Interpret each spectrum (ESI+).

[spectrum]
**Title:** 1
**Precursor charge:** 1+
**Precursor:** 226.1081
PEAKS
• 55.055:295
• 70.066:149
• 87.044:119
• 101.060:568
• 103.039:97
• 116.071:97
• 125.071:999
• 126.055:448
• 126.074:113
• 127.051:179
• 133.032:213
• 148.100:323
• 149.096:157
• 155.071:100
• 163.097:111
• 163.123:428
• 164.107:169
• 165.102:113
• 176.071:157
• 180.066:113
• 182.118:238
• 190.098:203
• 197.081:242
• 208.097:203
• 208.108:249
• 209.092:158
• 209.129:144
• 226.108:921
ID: C11H16NO4+; most likely C11H15NO4 as [M+H]+. No structure assigned. Eluted at 0.7 min.

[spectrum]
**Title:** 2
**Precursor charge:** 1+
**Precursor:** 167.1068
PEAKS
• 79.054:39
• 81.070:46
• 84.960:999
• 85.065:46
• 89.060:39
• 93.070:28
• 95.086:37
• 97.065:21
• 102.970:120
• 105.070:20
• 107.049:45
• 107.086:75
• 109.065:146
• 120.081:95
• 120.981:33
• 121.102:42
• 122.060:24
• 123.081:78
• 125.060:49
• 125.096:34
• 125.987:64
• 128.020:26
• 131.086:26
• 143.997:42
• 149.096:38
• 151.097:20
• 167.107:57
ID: C10H15O2+; most likely C10H14O2 as [M+H]+. No structure assigned. Some main peaks are unassigned, so the spectrum may be mixed. Eluted at 1.0 min.

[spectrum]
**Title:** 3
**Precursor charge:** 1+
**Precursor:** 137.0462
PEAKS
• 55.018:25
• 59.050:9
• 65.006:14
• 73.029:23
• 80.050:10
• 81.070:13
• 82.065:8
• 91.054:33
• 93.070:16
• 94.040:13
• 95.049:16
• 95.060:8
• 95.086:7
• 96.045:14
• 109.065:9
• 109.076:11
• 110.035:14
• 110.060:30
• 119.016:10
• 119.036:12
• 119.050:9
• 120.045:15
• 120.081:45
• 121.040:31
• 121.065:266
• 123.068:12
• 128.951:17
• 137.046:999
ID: Best ion formula, uncertain: C5H5N4O+. Eluted at 0.5 min.

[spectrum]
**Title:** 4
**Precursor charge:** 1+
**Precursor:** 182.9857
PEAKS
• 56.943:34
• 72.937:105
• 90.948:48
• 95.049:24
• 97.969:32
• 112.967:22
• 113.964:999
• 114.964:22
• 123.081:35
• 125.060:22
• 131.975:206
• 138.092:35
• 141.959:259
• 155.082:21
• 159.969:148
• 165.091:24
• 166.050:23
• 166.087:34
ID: Likely inorganic or metal-containing ion. (p = 0.80). Eluted at 0.8 min.

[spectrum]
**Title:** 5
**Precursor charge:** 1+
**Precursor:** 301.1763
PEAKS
• 55.055:36
• 70.065:132 = C4H8N+
• 72.081:231 = C4H10N+
• 84.045:26
• 84.081:109 = C5H10N+
• 86.097:999 = C5H12N+
• 89.060:75 = C4H9O2+
• 98.097:39
• 100.076:47 = C5H10NO+
• 101.060:78 = C5H9O2+
• 112.076:158 = C6H10NO+
• 116.071:769 = C5H10NO2+
• 126.092:104 = C7H12NO+
• 130.087:410 = C6H12NO2+
• 140.071:89 = C7H10NO2+
• 141.074:27
• 144.102:656 = C7H14NO2+
• 145.105:47
• 156.066:53 = C7H10NO3+
• 159.113:364 = C7H15N2O2+
• 183.093:30
• 185.165:193 = C10H21N2O+
• 187.108:64 = C8H15N2O3+
• 189.123:117 = C8H17N2O3+
• 199.181:205 = C11H23N2O+
• 213.160:57 = C11H21N2O2+ (loss of C3H4O3)
• 227.175:107 = C12H23N2O2+ (loss of C2H2O3)
• 301.176:670 = C14H25N2O5+ (precursor)
ID: C14H25N2O5+; most likely C14H24N2O5 as [M+H]+. No structure assigned. (p = 0.84). Eluted at 1.0 min.

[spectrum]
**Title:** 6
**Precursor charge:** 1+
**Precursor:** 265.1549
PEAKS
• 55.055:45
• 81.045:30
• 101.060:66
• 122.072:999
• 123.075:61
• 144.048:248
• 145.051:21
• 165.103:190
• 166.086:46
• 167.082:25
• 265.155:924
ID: Composition C14H21N2O3+; not identified further. This scan alone may not settle the call. Eluted at 1.1 min.

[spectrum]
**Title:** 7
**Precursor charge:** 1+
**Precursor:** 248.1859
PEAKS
• 55.055:305 = C4H7+
• 70.066:173 = C4H8N+
• 71.050:152 = C4H7O+
• 83.049:182 = C5H7O+
• 84.081:251 = C5H10N+
• 85.065:185 = C5H9O+
• 88.076:490 = C4H10NO+
• 100.076:330 = C5H10NO+
• 101.060:477 = C5H9O2+
• 111.044:121 = C6H7O2+
• 112.076:587 = C6H10NO+
• 113.060:116 = C6H9O2+
• 114.092:217 = C6H12NO+
• 130.087:829 = C6H12NO2+
• 137.060:258
• 149.108:496
• 150.055:750
• 153.055:115
• 156.102:458
• 167.107:261 = C10H15O2+ (loss of C2H11NO2)
• 170.118:765 = C9H16NO2+ (loss of C3H10O2)
• 184.098:135
• 188.129:701 = C9H18NO3+ (loss of C3H8O)
• 195.102:300
• 202.108:113
• 206.139:339 = C9H20NO4+ (loss of C3H6)
• 224.927:338
• 230.139:999
ID: Best ion formula, uncertain: C12H26NO4+. (p = 0.86). Eluted at 1.0 min.

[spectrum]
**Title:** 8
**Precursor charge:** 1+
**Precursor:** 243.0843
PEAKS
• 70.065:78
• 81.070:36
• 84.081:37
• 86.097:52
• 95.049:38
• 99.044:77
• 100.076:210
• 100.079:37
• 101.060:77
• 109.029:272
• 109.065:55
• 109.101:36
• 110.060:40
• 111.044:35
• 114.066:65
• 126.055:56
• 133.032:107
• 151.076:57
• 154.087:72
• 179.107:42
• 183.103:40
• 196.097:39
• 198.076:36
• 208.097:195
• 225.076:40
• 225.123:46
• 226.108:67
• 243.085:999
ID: By mass alone: 126.055 C6H8NO2+, 114.066 C4H8N3O+, 111.044 C6H7O2+, 110.060 C6H8NO+, 101.060 C5H9O2+, 100.076 C5H10NO+, 99.044 C5H7O2+, 84.081 C5H10N+, 81.070 C6H9+, 70.065 C4H8N+. No confident formula. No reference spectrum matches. Eluted at 1.1 min.

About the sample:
Species: Homo sapiens
Mass spectrometer: Q Exactive
Study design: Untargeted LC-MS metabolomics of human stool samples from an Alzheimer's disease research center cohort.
Sample metadata: material: stool
Dataset: U19 Stanford ADRC Samples
Keywords: metabolomics, stool samples
